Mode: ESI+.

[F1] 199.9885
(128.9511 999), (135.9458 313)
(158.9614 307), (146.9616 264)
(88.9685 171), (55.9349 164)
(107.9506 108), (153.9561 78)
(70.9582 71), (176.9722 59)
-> Likely inorganic or metal-containing ion. It comes off at 511 s.

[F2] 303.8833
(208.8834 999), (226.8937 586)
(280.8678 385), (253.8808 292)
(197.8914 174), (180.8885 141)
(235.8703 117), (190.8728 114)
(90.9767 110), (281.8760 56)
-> Likely inorganic or metal-containing ion. It comes off at 511 s.

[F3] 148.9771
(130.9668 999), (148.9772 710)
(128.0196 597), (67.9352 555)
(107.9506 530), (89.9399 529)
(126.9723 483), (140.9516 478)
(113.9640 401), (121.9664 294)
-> Likely inorganic or metal-containing ion. It comes off at 512 s.

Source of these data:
Source: Homo sapiens
Mass spectrometer: Q Exactive
Study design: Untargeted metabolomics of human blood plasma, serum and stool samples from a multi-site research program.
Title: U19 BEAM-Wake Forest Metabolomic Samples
